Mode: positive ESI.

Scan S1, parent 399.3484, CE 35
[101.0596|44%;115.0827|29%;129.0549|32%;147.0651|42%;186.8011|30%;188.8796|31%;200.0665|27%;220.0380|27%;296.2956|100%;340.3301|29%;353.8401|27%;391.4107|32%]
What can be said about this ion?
Tentative composition C24H47O4+. This scan alone may not settle the call. Observed at 14.7 min.

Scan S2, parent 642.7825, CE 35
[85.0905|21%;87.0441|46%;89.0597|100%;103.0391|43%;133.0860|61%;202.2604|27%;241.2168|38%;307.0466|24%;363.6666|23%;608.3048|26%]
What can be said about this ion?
By mass alone: 103.0391 C4H7O3+, 89.0597 C4H9O2+, 87.0441 C4H7O2+. Often a marker: 89.0597 (polyethylene glycol unit); isomers are possible. The spectrum may be mixed. Observed at 14.8 min.

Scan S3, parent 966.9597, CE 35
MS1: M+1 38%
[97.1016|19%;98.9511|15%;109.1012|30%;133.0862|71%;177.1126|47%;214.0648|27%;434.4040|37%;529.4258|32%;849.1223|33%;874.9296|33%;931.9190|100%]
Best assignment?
Losses from the precursor: H2O + NH3 to 931.9190. By mass alone: 109.1012 C8H13+, 97.1016 C7H13+. Observed at 14.8 min.

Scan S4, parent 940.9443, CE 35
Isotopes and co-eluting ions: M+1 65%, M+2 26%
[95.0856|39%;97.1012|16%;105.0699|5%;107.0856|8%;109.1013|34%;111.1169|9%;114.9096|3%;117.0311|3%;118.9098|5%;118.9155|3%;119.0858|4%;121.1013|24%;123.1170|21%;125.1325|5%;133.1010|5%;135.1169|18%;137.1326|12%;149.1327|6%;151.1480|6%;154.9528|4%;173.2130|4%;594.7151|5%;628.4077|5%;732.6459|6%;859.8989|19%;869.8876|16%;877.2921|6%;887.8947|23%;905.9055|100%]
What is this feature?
Losses from the precursor: H2O + NH3 to 905.9055. By mass alone: 151.1480 C11H19+, 149.1327 C11H17+, 137.1326 C10H17+, 135.1169 C10H15+, 123.1170 C9H15+, 121.1013 C9H13+, 111.1169 C8H15+, 109.1013 C8H13+, 107.0856 C8H11+, 105.0699 C8H9+, 97.1012 C7H13+, 95.0856 C7H11+. Observed at 14.8 min.

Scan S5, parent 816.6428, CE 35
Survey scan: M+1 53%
[89.0600|69% C4H9O2+;93.9716|19%;130.1303|35%;133.0859|100%;137.1226|31%;146.9248|30%;718.9938|48%]
Identity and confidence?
Tentative composition C42H90NO13+. Confidence 0.61. Observed at 14.8 min.
Structure candidates for C42H86O13 [M+NH4]+, most likely first: 21% CCCCCCCCCCCCCCCCCCOCCOCCOCCOCCOCCOCCOCCOCCOCCOCCOCCOCCO; 79% not listed

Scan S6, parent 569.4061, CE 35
[73.0285|28% C3H5O2+;73.0648|23% C4H9O+;89.0598|100%;93.0967|20%;133.0862|92%;182.0324|20%;281.2802|21%;490.9044|21%]
Which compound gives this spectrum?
Tentative composition C32H57O8+. Confidence 0.67. The spectrum may be mixed. Observed at 14.8 min.
Structure candidates for C32H56O8 [M+H]+, most likely first: 7% CC(CCC(=O)OCCOCCOCCOCCO)C1CCC2C3CC(O)C4CC(O)CCC4(C)C3CCC12C; 4% CC(CCC(=O)OCCOCCOCCOCCO)C1CCC2C3C(O)CC4CC(O)CCC4(C)C3CCC12C; 89% not listed

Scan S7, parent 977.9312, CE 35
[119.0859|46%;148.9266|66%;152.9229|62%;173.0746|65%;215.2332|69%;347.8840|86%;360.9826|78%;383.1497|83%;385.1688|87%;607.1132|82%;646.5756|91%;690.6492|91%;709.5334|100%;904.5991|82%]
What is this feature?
Tentative composition C62H122NO6+. The selected precursor is its M+1 isotope peak. Observed at 14.9 min.

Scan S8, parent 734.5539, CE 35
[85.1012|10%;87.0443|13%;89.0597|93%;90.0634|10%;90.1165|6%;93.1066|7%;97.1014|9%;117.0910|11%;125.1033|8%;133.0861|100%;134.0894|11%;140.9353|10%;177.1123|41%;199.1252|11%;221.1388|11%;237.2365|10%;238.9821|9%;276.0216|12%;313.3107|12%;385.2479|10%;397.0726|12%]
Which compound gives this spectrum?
By mass alone: 117.0910 C6H13O2+, 97.1014 C7H13+, 89.0597 C4H9O2+, 87.0443 C4H7O2+, 85.1012 C6H13+. Often a marker: 89.0597 (polyethylene glycol unit); isomers are possible. Observed at 14.9 min.

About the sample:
Species: Homo sapiens
Acquired on: Obitrap ID-X Tribrid
Study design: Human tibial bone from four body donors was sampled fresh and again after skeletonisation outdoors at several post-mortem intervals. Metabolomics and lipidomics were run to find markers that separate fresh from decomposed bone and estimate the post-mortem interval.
Time: 219 days post-mortem
Method: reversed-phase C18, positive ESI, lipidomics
Material: tibial bone
Decomposition stage: Skeletonised
Clinical group: deceased body donor
Title: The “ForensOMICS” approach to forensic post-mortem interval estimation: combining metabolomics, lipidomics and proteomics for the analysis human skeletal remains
